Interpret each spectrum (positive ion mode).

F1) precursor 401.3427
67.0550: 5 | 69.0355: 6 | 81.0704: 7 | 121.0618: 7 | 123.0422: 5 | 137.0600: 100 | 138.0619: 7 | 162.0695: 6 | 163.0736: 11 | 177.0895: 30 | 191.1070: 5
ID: C27H45O2+; most likely C27H44O2 as [M+H]+. No structure assigned. A better scan would help confirm this. RT 8.8 min.
Chance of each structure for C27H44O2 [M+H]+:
  CC(C)=CCCC(C)CCCC(C)CCCC1(C)CCc2cc(O)cc(C)c2O1 11%
  CC(=CCCC1(C)CCc2cc(O)cc(C)c2O1)CCCC(C)CCCC(C)C 4%
  CC(=CCCC(C)CCCC1(C)CCc2cc(O)cc(C)c2O1)CCCC(C)C 4%
  none of these 81%
Assigned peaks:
  67.0550 = C5H7+
  81.0704 = C6H9+
  137.0600 = C8H9O2+
  191.1070 = C12H15O2+

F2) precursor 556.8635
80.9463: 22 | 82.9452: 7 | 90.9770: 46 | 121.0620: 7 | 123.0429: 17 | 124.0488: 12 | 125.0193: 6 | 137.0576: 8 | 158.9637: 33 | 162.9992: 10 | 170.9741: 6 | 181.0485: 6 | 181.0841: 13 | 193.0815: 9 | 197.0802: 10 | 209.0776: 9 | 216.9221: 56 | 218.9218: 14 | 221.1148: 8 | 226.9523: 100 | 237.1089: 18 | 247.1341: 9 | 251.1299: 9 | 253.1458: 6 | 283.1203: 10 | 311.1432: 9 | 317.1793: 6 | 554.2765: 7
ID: Reads as inorganic or metal-containing ion. RT 12.2 min.

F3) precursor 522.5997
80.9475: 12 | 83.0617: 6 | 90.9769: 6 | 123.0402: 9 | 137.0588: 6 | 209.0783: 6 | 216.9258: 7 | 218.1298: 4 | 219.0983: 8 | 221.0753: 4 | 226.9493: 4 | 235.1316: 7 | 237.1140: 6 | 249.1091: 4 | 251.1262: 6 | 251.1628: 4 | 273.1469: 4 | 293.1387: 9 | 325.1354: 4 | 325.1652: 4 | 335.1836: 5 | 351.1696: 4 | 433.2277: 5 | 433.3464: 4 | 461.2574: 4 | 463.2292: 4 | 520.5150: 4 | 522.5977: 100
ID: Best ion formula, uncertain: C36H76N+. RT 12.7 min.

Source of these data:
Species: Homo sapiens
MS platform: maXis
Material: feces
Clinical group: Crohn's disease
Data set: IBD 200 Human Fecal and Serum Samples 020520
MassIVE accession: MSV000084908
